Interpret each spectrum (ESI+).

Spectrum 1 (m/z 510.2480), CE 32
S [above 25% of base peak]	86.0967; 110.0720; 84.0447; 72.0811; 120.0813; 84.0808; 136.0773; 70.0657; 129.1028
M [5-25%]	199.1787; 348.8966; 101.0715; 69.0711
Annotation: By mass alone: 129.1028 C6H13N2O+, 120.0813 C8H10N+, 101.0715 C4H9N2O+, 86.0967 C5H12N+, 84.0808 C5H10N+, 84.0447 C4H6NO+, 72.0811 C4H10N+, 70.0657 C4H8N+. No formula scored well. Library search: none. The spectrum may be mixed. tR 7.6 min.

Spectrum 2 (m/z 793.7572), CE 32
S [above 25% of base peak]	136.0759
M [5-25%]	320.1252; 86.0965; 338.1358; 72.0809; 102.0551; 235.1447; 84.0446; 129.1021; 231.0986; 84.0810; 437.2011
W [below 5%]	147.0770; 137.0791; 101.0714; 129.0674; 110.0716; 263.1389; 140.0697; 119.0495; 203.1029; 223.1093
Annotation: By mass alone: 136.0759 C8H10NO+, 129.1021 C6H13N2O+, 102.0551 C4H8NO2+, 86.0965 C5H12N+, 84.0810 C5H10N+, 84.0446 C4H6NO+, 72.0809 C4H10N+. No formula scored well. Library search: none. The spectrum may be mixed. tR 7.6 min.

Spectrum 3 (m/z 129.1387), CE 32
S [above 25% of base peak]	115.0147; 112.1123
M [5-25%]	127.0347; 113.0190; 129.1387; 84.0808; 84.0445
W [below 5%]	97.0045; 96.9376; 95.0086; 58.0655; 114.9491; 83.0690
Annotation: Ion formula C7H17N2+; adduct and structure open. May be an in-source fragment. Much of the strong signal is not assigned to this ion. The spectrum may be mixed. tR 7.6 min.

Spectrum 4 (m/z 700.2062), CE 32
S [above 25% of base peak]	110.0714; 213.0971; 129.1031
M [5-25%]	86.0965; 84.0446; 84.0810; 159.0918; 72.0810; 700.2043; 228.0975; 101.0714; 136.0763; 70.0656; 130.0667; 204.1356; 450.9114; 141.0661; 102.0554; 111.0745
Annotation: Formula candidates: C29H33F3N5O12+, score 0.99. If right, neutral C29H32F3N5O12, [M+H]+. Assuming C29H33F3N5O12+: assigned ions: 228.0975 C9H14N3O4+, 213.0971 C7H17O7+, 159.0918 C10H11N2+, 141.0661 C6H9N2O2+, 130.0667 C6H9FNO+, 129.1031 C6H13N2O+, 110.0714 C5H8N3+, 102.0554 C4H8NO2+, 101.0714 C4H9N2O+, 86.0965 C5H12N+, 84.0810 C5H10N+, 84.0446 C4H6NO+, 72.0810 C4H10N+, 70.0656 C4H8N+. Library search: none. The spectrum may be mixed. tR 7.6 min.

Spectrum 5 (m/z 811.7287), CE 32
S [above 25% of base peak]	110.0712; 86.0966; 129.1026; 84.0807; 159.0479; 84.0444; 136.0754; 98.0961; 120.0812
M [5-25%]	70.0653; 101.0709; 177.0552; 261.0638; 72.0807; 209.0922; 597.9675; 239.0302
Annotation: By mass alone: 136.0754 C8H10NO+, 129.1026 C6H13N2O+, 120.0812 C8H10N+, 110.0712 C5H8N3+, 101.0709 C4H9N2O+, 98.0961 C6H12N+, 86.0966 C5H12N+, 84.0807 C5H10N+, 84.0444 C4H6NO+, 72.0807 C4H10N+, 70.0653 C4H8N+. No formula scored well. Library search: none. The spectrum may be mixed. tR 7.6 min.

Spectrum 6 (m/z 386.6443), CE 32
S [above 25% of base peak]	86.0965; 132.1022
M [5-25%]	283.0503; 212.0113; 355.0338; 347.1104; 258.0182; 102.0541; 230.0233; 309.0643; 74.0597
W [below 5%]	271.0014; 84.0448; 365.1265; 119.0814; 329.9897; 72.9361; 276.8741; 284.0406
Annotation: By mass alone: 132.1022 C6H14NO2+, 86.0965 C5H12N+, 74.0597 C3H8NO+. No formula scored well. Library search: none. tR 7.6 min.

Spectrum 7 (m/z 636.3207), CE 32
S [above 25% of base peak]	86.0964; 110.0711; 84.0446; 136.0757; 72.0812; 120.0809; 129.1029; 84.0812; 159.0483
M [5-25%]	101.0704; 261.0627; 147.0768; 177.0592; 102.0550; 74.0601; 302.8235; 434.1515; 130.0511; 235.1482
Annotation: By mass alone: 147.0768 C5H11N2O3+, 136.0757 C8H10NO+, 120.0809 C8H10N+, 110.0711 C5H8N3+, 102.0550 C4H8NO2+, 86.0964 C5H12N+, 84.0812 C5H10N+, 84.0446 C4H6NO+, 74.0601 C3H8NO+, 72.0812 C4H10N+. No formula scored well. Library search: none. The spectrum may be mixed. tR 7.6 min.

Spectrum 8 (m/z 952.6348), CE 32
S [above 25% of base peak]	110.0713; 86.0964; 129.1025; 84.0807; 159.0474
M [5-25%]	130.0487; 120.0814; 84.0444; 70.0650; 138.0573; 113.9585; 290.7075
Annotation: By mass alone: 129.1025 C6H13N2O+, 120.0814 C8H10N+, 110.0713 C5H8N3+, 86.0964 C5H12N+, 84.0807 C5H10N+, 84.0444 C4H6NO+, 70.0650 C4H8N+. No formula scored well. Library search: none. tR 7.6 min.

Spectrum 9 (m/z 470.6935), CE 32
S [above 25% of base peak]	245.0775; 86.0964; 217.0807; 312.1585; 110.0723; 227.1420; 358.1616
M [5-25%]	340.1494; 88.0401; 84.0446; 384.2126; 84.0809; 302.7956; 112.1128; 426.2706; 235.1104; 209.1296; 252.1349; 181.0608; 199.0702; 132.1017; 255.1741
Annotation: By mass alone: 132.1017 C6H14NO2+, 86.0964 C5H12N+, 84.0809 C5H10N+, 84.0446 C4H6NO+. No formula scored well. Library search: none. tR 7.7 min.

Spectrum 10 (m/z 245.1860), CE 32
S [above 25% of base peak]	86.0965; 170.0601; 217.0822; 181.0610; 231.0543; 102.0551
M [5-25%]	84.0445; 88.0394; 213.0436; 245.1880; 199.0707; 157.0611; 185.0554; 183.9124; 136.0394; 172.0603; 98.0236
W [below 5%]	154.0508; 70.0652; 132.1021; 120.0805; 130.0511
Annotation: Ion formula probably C12H25N2O3+. Class: Carboxylic acids and derivatives. The spectrum may be mixed. tR 7.7 min.
Peak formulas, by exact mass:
m/z 245.1880 C12H25N2O3+ (precursor)
m/z 132.1021 C6H14NO2+
m/z 120.0805 C8H10N+
m/z 102.0551 C4H8NO2+
m/z 98.0236 C4H4NO2+
m/z 88.0394 C3H6NO2+
m/z 86.0965 C5H12N+
m/z 84.0445 C4H6NO+
m/z 70.0652 C4H8N+

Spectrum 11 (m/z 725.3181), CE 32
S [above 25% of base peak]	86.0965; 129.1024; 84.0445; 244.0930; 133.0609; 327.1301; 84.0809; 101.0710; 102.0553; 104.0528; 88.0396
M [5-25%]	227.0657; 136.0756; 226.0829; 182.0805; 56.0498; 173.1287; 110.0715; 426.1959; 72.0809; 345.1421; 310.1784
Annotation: By mass alone: 173.1287 C8H17N2O2+, 136.0756 C8H10NO+, 129.1024 C6H13N2O+, 110.0715 C5H8N3+, 102.0553 C4H8NO2+, 101.0710 C4H9N2O+, 88.0396 C3H6NO2+, 86.0965 C5H12N+, 84.0809 C5H10N+, 84.0445 C4H6NO+, 72.0809 C4H10N+, 56.0498 C3H6N+. Formula candidates: C40H45N4O9+, score 0.10. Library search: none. The spectrum may be mixed. tR 7.7 min.

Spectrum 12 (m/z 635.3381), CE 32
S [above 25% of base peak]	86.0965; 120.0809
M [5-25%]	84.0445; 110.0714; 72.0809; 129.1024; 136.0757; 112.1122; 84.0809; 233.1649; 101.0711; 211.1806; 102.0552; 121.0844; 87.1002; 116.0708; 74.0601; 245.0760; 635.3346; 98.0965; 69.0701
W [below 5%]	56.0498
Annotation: Ion C28H48N6NaO9+, likely [M+Na]+ of C28H48N6O9; structure open. Another ion of the same compound would help confirm this. The spectrum may be mixed. tR 7.7 min.
Peak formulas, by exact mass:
m/z 635.3346 C28H48N6NaO9+ (precursor)
m/z 245.0760 C8H10N6NaO2+
m/z 233.1649 C14H21N2O+
m/z 211.1806 C12H23N2O+
m/z 136.0757 C8H10NO+
m/z 129.1024 C6H13N2O+
m/z 120.0809 C8H10N+
m/z 116.0708 C5H10NO2+
m/z 112.1122 C7H14N+
m/z 110.0714 C5H8N3+
m/z 102.0552 C4H8NO2+
m/z 101.0711 C4H9N2O+
m/z 98.0965 C6H12N+
m/z 86.0965 C5H12N+
m/z 84.0809 C5H10N+
m/z 84.0445 C4H6NO+
m/z 74.0601 C3H8NO+
m/z 72.0809 C4H10N+
m/z 69.0701 C5H9+
m/z 56.0498 C3H6N+

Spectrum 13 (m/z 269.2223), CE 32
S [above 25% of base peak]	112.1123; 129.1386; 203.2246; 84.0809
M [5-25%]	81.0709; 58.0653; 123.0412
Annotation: By mass alone: 129.1386 C7H17N2+, 112.1123 C7H14N+, 84.0809 C5H10N+, 58.0653 C3H8N+. No formula scored well. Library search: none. tR 7.8 min.

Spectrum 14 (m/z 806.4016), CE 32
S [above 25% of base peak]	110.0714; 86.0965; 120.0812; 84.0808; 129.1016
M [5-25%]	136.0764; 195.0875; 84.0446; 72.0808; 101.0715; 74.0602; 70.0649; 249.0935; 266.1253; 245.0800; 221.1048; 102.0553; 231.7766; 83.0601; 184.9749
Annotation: By mass alone: 120.0812 C8H10N+, 110.0714 C5H8N3+, 102.0553 C4H8NO2+, 101.0715 C4H9N2O+, 86.0965 C5H12N+, 84.0808 C5H10N+, 84.0446 C4H6NO+, 83.0601 C4H7N2+, 74.0602 C3H8NO+, 72.0808 C4H10N+, 70.0649 C4H8N+. No formula scored well. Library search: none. tR 7.8 min.

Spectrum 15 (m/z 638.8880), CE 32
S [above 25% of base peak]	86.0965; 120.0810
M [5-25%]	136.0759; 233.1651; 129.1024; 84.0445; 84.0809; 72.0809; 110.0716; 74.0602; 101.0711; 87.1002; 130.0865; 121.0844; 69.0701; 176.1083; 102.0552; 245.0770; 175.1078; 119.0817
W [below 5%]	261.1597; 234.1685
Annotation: By mass alone: 136.0759 C8H10NO+, 130.0865 C6H12NO2+, 129.1024 C6H13N2O+, 120.0810 C8H10N+, 119.0817 C4H11N2O2+, 110.0716 C5H8N3+, 102.0552 C4H8NO2+, 101.0711 C4H9N2O+, 86.0965 C5H12N+, 84.0809 C5H10N+, 84.0445 C4H6NO+, 74.0602 C3H8NO+, 72.0809 C4H10N+, 69.0701 C5H9+. No formula scored well. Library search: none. The spectrum may be mixed. tR 7.8 min.

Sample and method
Source: Homo sapiens
MS platform: Thermo Q Exactive HF-X Orbitrap
Clinical group: low semen quality
Material: seminal plasma
Birth outcome: Not-live birth
Sample: chromatography: Reversed phase; Acquity UPLC HSS T3 C18 (100 x 2.1mm, 1.8um); seminal quality: LSQ
Study: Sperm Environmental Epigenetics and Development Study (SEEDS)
